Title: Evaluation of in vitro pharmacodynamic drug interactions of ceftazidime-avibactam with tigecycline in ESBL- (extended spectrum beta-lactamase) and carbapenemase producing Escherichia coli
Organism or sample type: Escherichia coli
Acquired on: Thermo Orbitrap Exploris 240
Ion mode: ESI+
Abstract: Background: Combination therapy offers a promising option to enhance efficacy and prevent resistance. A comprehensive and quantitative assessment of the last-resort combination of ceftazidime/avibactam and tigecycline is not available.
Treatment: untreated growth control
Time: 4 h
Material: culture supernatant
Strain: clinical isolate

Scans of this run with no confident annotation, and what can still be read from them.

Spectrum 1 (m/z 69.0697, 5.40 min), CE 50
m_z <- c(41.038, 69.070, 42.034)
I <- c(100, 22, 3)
ion <- c("C3H5+ (C2H4 lost)", "precursor", NA)
Result: Tentative composition C5H9+. Confidence 0.88.
Possible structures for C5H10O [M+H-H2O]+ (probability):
- 2-methyl-3-buten-2-ol, C=CC(C)(C)O (11%)
- PRENOL, CC(C)=CCO (4%)
- something else (85%)

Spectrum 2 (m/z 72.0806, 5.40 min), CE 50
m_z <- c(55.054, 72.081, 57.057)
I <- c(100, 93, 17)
ion <- c("C4H7+ (NH3 lost)", "precursor", NA)
Result: The ion is C4H10N+. Possibly formed in the source. Confidence 1.00.

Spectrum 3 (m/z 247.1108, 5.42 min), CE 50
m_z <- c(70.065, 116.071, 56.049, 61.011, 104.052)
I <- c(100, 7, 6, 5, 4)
ion <- c("C4H8N+", "C5H10NO2+", "C3H6N+", "C2H5S+", "C4H10NS+")
Result: Likely Methionylproline, CSCCC(N)C(=O)N1CCCC1C(=O)O or a close isomer (C10H18N2O3S, [M+H]+). Class: Carboxylic acids and derivatives. Confidence 0.73.
Possible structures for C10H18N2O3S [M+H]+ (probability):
- Methionylproline, CSCCC(N)C(=O)N1CCCC1C(=O)O (73%)
- Prolyl-Methionine, CSCCC(NC(=O)C1CCCN1)C(=O)O (4%)
- something else (23%)

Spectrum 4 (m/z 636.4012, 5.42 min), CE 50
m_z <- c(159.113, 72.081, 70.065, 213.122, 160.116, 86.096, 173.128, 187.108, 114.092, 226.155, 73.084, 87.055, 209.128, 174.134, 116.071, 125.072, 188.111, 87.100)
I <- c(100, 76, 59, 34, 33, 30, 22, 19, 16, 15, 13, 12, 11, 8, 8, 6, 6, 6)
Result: Small ions: 173.128 C8H17N2O2+, 159.113 C7H15N2O2+, 116.071 C5H10NO2+, 114.092 C6H12NO+, 87.055 C3H7N2O+, 86.096 C5H12N+, 72.081 C4H10N+, 70.065 C4H8N+. No confident formula. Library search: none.

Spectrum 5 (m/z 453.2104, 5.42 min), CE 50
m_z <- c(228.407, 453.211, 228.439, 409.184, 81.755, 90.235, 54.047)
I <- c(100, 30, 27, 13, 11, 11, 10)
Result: The ion is C19H34KN4O6+. This ion alone may not settle the call. Much of the strong signal is not assigned to this ion.

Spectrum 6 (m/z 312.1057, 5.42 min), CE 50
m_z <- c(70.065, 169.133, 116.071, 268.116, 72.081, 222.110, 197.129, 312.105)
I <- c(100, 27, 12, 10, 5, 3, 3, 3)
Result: The ion is C17H15N2O4+. What was isolated is the M+1 isotope of that ion. Confidence 0.97. The spectrum may be mixed.

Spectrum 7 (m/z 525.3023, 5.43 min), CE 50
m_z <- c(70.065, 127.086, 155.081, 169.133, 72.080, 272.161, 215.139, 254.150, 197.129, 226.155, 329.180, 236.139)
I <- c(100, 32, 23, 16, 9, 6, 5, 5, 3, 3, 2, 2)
ion <- c("C4H8N+", "C6H11N2O+", "C7H11N2O2+", "C9H17N2O+", "C4H10N+", "C12H22N3O4+", "C10H19N2O3+", "C12H20N3O3+", NA, NA, NA, NA)
Result: Tentative composition C24H41N6O7+. Confidence 0.72.

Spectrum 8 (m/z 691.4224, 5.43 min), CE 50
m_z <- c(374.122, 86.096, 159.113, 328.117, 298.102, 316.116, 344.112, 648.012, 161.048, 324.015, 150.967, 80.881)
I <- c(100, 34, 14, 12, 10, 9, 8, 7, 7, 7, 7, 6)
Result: Small ions: 159.113 C7H15N2O2+, 86.096 C5H12N+. No confident formula. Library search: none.

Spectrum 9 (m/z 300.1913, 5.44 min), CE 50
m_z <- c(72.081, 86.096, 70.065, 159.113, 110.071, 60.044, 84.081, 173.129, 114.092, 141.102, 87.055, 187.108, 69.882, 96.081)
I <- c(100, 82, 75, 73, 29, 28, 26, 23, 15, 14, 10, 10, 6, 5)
ion <- c("C4H10N+", "C5H12N+", "C4H8N+", "C7H15N2O2+", "C5H8N3+", "C2H6NO+", "C5H10N+", "C8H17N2O2+", "C6H12NO+", "C7H13N2O+", "C3H7N2O+", "C8H15N2O3+", NA, "C6H10N+")
Result: Tentative composition C14H26N3O4+. Confidence 0.79.

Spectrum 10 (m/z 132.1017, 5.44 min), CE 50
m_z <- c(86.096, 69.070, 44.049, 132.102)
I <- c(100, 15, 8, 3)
ion <- c("C5H12N+ (CH2O2 lost)", "C5H9+ (CH5NO2 lost)", "C2H6N+ (C4H8O2 lost)", "precursor")
Result: Likely Leucine, CC(C)CC(N)C(=O)O or a close isomer (C6H13NO2, [M+H]+). Class: Carboxylic acids and derivatives. Confidence 0.78.
Possible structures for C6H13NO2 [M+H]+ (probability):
- Leucine, CC(C)CC(N)C(=O)O (41%)
- something else (59%)

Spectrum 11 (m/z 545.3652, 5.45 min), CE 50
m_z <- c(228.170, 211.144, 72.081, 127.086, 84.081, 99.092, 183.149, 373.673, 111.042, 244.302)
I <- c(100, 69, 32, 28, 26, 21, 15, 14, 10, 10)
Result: Small ions: 127.086 C6H11N2O+, 99.092 C5H11N2+, 84.081 C5H10N+, 72.081 C4H10N+. Formula candidates: C25H49N6O7+ (81% of fragment height). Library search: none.

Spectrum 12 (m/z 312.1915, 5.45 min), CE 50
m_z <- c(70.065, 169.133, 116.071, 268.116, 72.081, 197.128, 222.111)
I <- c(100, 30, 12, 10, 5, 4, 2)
ion <- c("C4H8N+", "C9H17N2O+", "C5H10NO2+", NA, "C4H10N+", NA, NA)
Result: Tentatively Pro-Val-Pro, CC(C)C(NC(=O)C1CCCN1)C(=O)N1CCCC1C(=O)O or a related isomer (C15H25N3O4, [M+H]+). Confidence 0.64.
Possible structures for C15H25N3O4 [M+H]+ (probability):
- Pro-Val-Pro, CC(C)C(NC(=O)C1CCCN1)C(=O)N1CCCC1C(=O)O (64%)
- Val-pro-pro, CC(C)C(N)C(=O)N1CCCC1C(=O)N1CCCC1C(=O)O (6%)
- something else (30%)

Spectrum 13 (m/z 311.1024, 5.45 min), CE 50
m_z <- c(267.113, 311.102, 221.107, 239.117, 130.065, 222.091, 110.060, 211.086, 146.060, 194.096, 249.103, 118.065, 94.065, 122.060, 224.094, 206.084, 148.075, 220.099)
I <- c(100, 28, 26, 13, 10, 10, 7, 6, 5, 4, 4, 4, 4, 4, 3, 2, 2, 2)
ion <- c("C16H15N2O2+ (CO2 lost)", "precursor", "C15H13N2+ (C2H2O4 lost)", "C15H15N2O+ (C2O3 lost)", "C9H8N+", "C15H12NO+ (C2H3NO3 lost)", "C6H8NO+", "C13H11N2O+", "C9H8NO+", "C14H12N+", "C16H13N2O+ (CH2O3 lost)", NA, NA, NA, NA, NA, NA, NA)
Result: Ion C17H15N2O4+, likely [M+H]+ of C17H14N2O4; structure open. Confidence 0.73.

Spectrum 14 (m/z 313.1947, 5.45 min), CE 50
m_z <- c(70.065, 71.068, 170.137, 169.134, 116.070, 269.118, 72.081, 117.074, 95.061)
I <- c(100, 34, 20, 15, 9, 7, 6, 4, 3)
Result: Tentatively Pro-Val-Pro, CC(C)C(NC(=O)C1CCCN1)C(=O)N1CCCC1C(=O)O or a related isomer (C15H25N3O4, [M+H]+). Class: Carboxylic acids and derivatives. What was isolated is the M+1 isotope of that ion. Confidence 0.59.

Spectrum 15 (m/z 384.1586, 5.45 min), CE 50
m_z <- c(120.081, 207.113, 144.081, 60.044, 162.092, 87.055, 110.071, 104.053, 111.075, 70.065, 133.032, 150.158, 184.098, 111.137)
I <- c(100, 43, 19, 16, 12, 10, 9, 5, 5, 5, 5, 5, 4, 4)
ion <- c("C8H10N+", "C11H15N2O2+", "C10H10N+", "C2H6NO+", "C10H12NO+", "C3H7N2O+", "C5H8N3+", "C4H10NS+", NA, "C4H8N+", "C5H9O2S+", NA, NA, NA)
Result: Likely Ser-Phe-Met, CSCCC(NC(=O)C(Cc1ccccc1)NC(=O)C(N)CO)C(=O)O or a close isomer (C17H25N3O5S, [M+H]+). Class: Polypeptides. Confidence 0.72.
Possible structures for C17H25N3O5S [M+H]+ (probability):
- Ser-Phe-Met, CSCCC(NC(=O)C(Cc1ccccc1)NC(=O)C(N)CO)C(=O)O (72%)
- Phe-Ser-Met, CSCCC(NC(=O)C(CO)NC(=O)C(N)Cc1ccccc1)C(=O)O (7%)
- something else (21%)

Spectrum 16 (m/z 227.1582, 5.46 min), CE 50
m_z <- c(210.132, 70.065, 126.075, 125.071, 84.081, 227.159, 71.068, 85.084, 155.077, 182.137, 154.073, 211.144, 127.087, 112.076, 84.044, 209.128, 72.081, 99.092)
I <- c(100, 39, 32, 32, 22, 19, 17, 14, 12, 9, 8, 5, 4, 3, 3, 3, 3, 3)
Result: The ion is C11H20N3O2+. What was isolated is the M+1 isotope of that ion.

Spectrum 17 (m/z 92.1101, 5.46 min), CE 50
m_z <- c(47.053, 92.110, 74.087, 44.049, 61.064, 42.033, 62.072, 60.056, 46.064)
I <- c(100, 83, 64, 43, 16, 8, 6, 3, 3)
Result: Mass differences fit C2H7N to 47.053. No confident formula. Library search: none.

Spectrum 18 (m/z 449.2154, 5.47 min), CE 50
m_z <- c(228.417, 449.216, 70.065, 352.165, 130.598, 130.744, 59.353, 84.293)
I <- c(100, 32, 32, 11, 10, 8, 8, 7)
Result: Tentative composition C20H34KN4O5+. This ion alone may not settle the call. Much of the strong signal is not assigned to this ion.

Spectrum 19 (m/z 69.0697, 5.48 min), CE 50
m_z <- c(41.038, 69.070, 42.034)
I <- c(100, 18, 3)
ion <- c("C3H5+ (C2H4 lost)", "precursor", NA)
Result: The ion is C5H9+. Confidence 0.92.
Possible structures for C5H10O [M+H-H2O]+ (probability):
- 2-methyl-3-buten-2-ol, C=CC(C)(C)O (16%)
- 1-methylcyclobutan-1-ol, CC1(O)CCC1 (3%)
- something else (81%)

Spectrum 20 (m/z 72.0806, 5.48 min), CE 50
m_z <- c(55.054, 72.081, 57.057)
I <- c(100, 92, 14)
ion <- c("C4H7+ (NH3 lost)", "precursor", NA)
Result: The ion is C4H10N+. Confidence 1.00.

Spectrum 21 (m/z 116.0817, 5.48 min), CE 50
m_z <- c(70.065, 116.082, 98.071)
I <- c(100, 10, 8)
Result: Ion C4H10N3O+, likely [M+H]+ of C4H9N3O; structure open. The spectrum may be mixed.

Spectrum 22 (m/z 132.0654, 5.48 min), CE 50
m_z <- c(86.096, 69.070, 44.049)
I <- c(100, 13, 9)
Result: Tentative composition C5H10NO3+. Much of the strong signal is not assigned to this ion. The spectrum may be mixed.

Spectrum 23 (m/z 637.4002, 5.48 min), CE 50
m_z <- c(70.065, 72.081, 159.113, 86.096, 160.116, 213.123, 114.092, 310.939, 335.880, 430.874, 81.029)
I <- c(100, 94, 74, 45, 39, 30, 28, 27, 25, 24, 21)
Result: Small ions: 159.113 C7H15N2O2+, 86.096 C5H12N+, 72.081 C4H10N+, 70.065 C4H8N+. No confident formula. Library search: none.

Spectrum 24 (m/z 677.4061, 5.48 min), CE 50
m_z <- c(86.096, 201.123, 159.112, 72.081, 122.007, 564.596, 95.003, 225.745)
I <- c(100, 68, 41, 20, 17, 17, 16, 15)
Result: Small ions: 159.112 C7H15N2O2+, 86.096 C5H12N+, 72.081 C4H10N+. Formula candidates: C29H61N2O15+ (64% of fragment height). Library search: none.

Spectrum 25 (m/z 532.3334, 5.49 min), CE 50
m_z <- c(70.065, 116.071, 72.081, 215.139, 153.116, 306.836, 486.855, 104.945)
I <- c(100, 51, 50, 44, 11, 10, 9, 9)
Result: Small ions: 116.071 C5H10NO2+, 72.081 C4H10N+, 70.065 C4H8N+. No confident formula. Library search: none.
